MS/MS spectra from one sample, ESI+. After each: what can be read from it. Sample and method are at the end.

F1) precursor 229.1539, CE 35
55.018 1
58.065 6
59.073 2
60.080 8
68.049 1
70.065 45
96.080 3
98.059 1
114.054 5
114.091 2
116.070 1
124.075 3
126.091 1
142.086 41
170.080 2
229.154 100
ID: [M]+ of C11H21N2O3; best candidate, uncertain: Tmap, CC(C(=O)N1CCCC1C(=O)[O-])[N+](C)(C)C. Likely class: Carboxylic acids and derivatives. (p = 0.70). RT 517 s.
Candidates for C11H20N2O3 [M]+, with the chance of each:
- Tmap, CC(C(=O)N1CCCC1C(=O)[O-])[N+](C)(C)C: 0.70
- other: 0.30
Fragment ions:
- 229.154 = precursor
- 142.086 = C7H12NO2+ (loss of C4H9NO)
- 124.075 = C7H10NO+ (loss of C4H11NO2)
- 114.091 = C6H12NO+ (loss of C5H9NO2)
- 114.054 = C5H8NO2+ (loss of C6H13NO)
- 96.080 = C6H10N+ (loss of C5H11NO3)
- 70.065 = C4H8N+ (loss of C7H13NO3)
- 60.080 = C3H10N+ (loss of C8H11NO3)
- 58.065 = C3H8N+ (loss of C8H13NO3)

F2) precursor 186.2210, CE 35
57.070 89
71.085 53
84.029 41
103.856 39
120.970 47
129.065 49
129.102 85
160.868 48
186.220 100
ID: Ion formula C12H28N+; adduct and structure open. Much of the strong signal is not assigned to this ion. RT 517 s.

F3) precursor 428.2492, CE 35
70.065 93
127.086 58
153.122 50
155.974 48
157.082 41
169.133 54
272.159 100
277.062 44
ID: Best ion formula, uncertain: C19H34N5O6+. (p = 0.57). RT 517 s.
Candidates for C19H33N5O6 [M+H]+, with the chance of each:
- CC(C)C(N)C(=O)N1CCCC1C(=O)NCC(=O)NC(C(=O)NCC(=O)O)C(C)C: 0.27
- CC(C)C(NC(=O)CNC(=O)C1CCCN1C(=O)C(NC(=O)CN)C(C)C)C(=O)O: 0.10
- CC(C)C(NC(=O)CN)C(=O)NC(C(=O)N1CCCC1C(=O)NCC(=O)O)C(C)C: 0.05
- other: 0.58
Fragment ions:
- 272.159 = C12H22N3O4+ (loss of C7H12N2O2)
- 169.133 = C9H17N2O+
- 127.086 = C6H11N2O+
- 70.065 = C4H8N+

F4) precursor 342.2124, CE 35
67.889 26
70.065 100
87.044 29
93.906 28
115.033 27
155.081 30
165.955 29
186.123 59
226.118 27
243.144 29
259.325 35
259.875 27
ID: Ion C15H28N5O4+, likely [M+H]+ of C15H27N5O4; structure open. A better scan would help confirm this. (p = 0.91). RT 517 s.
Fragment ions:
- 243.144 = C10H19N4O3+ (loss of C5H9NO)
- 226.118 = C10H16N3O3+ (loss of C5H12N2O)
- 186.123 = C8H16N3O2+ (loss of C7H12N2O2)
- 155.081 = C7H11N2O2+ (loss of C8H17N3O2)
- 87.044 = C4H7O2+
- 70.065 = C4H8N+

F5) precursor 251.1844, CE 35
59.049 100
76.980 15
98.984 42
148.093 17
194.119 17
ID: Best ion formula, uncertain: C12H27O5+. (p = 0.52). RT 518 s.
Candidates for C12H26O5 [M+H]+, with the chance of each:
- Tetrapropylene glycol, CC(O)COC(C)COC(C)COC(C)CO: 0.40
- other: 0.60
Fragment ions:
- 59.049 = C3H7O+ (loss of C9H20O4)

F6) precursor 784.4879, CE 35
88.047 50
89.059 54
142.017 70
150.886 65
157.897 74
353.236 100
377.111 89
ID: Best ion formula, uncertain: C34H74NO18+. A better scan would help confirm this. Much of the strong signal is not assigned to this ion. RT 518 s.

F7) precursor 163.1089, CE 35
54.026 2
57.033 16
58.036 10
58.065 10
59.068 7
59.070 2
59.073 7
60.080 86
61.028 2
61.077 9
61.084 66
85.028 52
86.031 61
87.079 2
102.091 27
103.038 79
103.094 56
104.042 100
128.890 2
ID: No annotation. The spectrum may be mixed. RT 519 s.

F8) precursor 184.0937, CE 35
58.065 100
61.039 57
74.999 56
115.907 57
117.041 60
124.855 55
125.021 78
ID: Best ion formula, uncertain: C7H15NNaO3+. A better scan would help confirm this. RT 519 s.

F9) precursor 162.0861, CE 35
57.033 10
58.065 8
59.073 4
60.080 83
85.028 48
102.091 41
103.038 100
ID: No confident match or formula. The spectrum may be mixed. RT 520 s.

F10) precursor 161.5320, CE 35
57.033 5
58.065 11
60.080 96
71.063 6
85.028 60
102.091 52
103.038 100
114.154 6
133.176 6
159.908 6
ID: Not annotated. The spectrum may be mixed. RT 520 s.

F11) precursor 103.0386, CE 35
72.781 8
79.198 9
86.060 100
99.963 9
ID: Ion formula C4H7O3+; adduct and structure open. A better scan would help confirm this. Much of the strong signal is not assigned to this ion. RT 520 s.

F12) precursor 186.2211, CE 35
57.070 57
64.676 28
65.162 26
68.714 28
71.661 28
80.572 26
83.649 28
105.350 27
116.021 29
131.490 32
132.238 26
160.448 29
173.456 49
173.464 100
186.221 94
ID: Ion formula C12H28N+; adduct and structure open. A better scan would help confirm this. Much of the strong signal is not assigned to this ion. RT 520 s.

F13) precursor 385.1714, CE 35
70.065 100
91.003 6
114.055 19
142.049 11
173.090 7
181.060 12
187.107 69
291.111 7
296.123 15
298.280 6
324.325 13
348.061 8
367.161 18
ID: Neutral losses: H2O to 367.161. RT 521 s.

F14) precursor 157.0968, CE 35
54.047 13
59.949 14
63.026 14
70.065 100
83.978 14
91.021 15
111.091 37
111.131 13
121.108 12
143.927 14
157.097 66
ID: Ion C7H13N2O2+, likely [M+H]+ of C7H12N2O2; structure open. (p = 0.86). RT 522 s.
Candidates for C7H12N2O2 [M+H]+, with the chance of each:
- 4-Homoectoine, CC1=NCCCC(C(=O)O)N1: 0.49
- 2,5-dimethyl-1,4,5,6-tetrahydropyrimidine-6-carboxylic acid, CC1=NCC(C)C(C(=O)O)N1: 0.04
- other: 0.47
Fragment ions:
- 157.097 = precursor
- 111.091 = C6H11N2+ (loss of CH2O2)
- 70.065 = C4H8N+ (loss of C3H5NO2)

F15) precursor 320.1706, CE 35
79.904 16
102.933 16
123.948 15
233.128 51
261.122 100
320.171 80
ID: Ion C15H22N5O3+, likely [M+H]+ of C15H21N5O3; structure open. A better scan would help confirm this. (p = 0.92). RT 523 s.
Candidates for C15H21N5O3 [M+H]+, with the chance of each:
- N=C(N)NCCCC1NC(=O)C(Cc2ccc(O)cc2)NC1=O: 0.43
- other: 0.57
Fragment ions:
- 320.171 = precursor
- 261.122 = C14H17N2O3+ (loss of CH5N3)
- 233.128 = C13H17N2O2+ (loss of C2H5N3O)

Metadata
Organism: Homo sapiens
Acquired on: Obitrap ID-X Tribrid
This injection: clinical group: deceased body donor; method: HILIC, positive ESI, metabolomics; time: 2-10 days (fresh, pre-placement); material: tibial bone; decomposition stage: Fresh
Title: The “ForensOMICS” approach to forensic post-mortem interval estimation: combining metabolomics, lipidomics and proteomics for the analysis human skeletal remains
